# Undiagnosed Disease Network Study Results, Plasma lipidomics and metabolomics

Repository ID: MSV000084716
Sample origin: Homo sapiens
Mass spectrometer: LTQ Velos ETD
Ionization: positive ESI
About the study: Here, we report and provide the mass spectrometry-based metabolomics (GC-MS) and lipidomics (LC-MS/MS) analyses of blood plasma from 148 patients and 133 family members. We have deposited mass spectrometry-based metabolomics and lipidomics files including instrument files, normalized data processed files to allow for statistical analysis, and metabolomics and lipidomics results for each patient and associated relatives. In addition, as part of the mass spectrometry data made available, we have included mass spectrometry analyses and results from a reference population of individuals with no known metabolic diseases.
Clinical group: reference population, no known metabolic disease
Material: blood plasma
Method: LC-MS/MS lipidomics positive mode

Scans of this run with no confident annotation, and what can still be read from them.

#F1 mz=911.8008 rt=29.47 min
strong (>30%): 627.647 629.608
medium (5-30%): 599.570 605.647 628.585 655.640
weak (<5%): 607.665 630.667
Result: Best ion formula, uncertain: C59H107O6+. A better scan would help confirm this.

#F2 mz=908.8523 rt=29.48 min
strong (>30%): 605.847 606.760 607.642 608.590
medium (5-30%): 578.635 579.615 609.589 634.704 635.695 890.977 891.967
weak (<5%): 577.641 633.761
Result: The ion is C57H112NO6+. The selected precursor is its M+2 isotope peak.

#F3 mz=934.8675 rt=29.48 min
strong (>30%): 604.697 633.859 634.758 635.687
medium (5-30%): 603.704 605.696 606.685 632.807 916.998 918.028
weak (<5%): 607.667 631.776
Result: Best ion formula, uncertain: C59H114NO6+. The selected precursor is its M+2 isotope peak.

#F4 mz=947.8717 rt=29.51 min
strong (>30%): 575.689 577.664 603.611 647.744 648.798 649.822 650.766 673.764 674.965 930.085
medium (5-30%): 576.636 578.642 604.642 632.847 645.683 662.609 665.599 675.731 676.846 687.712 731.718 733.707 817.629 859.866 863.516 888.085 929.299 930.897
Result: Best ion formula, uncertain: C59H115N2O6+. A better scan would help confirm this.

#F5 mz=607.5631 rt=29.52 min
strong (>30%): 95.085 [C7H11+] 109.101 [C8H13+] 607.564 [precursor]
medium (5-30%): 96.089 97.101 [C7H13+] 111.117 [C8H15+] 121.101 [C9H13+] 123.117 [C9H15+] 135.117 [C10H15+] 137.132 [C10H17+] 151.148 [C11H19+] 267.268 [C18H35O+]
weak (<5%): 93.069 [C7H9+] 98.104 107.085 110.104 122.104 124.120 125.132 [C9H17+] 136.120 149.132 [C11H17+] 165.164 [C12H21+] 239.237 [C16H31O+] 248.245 249.258 [C18H33+] 265.252 [C18H33O+] 266.256 268.271
Result: The ion is C39H75O4+.

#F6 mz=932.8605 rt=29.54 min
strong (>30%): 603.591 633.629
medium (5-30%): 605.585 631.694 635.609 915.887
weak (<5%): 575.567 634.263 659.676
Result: Best ion formula, uncertain: C59H114NO6+.

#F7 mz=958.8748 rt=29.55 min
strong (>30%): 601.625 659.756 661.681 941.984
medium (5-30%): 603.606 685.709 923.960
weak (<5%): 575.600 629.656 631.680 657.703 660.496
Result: C61H116NO6+; most likely C61H112O6 as [M+NH4]+. No structure assigned.

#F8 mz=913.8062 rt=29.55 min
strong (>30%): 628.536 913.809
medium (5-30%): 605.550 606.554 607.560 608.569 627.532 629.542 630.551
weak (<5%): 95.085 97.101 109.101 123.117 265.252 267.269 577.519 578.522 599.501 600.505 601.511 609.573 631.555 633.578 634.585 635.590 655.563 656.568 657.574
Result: By mass alone: 109.101 C8H13+, 97.101 C7H13+, 95.085 C7H11+.

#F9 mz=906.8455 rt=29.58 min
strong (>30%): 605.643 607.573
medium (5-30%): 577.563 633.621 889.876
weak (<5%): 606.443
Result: Best ion formula, uncertain: C57H112NO6+.

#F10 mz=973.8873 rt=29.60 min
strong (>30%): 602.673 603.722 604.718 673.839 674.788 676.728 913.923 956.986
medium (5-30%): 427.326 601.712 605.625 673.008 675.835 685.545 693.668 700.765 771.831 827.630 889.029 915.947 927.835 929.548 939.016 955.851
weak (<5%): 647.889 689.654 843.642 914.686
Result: Best ion formula, uncertain: C61H117N2O6+. This ion alone may not settle the call.

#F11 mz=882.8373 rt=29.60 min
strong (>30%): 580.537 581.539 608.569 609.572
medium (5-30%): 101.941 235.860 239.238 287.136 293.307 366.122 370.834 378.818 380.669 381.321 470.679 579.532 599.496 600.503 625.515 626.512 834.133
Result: The ion is C55H110NO6+. The selected precursor is its M+2 isotope peak.

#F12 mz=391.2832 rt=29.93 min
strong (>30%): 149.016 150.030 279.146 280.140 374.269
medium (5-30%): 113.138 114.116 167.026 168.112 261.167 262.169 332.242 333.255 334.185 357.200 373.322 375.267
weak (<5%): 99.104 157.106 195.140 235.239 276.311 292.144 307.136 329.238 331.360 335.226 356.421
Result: The ion is C24H39O4+. A better scan would help confirm this. Some main peaks are unassigned, so the spectrum may be mixed.

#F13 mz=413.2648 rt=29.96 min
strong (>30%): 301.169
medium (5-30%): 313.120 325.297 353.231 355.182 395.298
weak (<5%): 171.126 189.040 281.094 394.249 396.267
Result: Best ion formula, uncertain: C24H38NaO4+. This ion alone may not settle the call.

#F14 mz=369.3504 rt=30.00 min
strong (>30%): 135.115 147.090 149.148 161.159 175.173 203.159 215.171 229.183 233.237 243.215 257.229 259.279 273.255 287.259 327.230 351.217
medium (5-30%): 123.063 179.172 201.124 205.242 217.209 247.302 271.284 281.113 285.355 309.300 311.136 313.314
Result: Best ion formula, uncertain: C27H45+. A better scan would help confirm this. Some main peaks are unassigned, so the spectrum may be mixed.

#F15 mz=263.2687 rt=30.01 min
strong (>30%): 132.138 [C7H18NO+ (loss of C7H17NO)]
medium (5-30%): 104.992
weak (<5%): 146.153
Result: Best ion formula, uncertain: C14H35N2O2+.

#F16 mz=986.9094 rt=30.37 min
strong (>30%): 601.614 687.774 [C49H99+] 689.740 970.030
medium (5-30%): 952.044
weak (<5%): 602.253 603.603
Result: Best ion formula, uncertain: C63H120NO6+.

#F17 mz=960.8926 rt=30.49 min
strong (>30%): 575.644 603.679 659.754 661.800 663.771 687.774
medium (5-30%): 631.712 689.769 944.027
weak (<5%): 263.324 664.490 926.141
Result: Best ion formula, uncertain: C61H118NO6+.

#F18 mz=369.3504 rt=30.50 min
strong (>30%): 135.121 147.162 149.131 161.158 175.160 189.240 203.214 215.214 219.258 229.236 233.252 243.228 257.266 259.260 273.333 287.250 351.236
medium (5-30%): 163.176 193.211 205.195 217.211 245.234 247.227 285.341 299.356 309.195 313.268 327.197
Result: The ion is C27H45+. A better scan would help confirm this. Some main peaks are unassigned, so the spectrum may be mixed.

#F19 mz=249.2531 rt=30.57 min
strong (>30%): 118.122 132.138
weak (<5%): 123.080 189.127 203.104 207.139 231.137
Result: By mass alone: 132.138 C7H18NO+, 118.122 C6H16NO+.
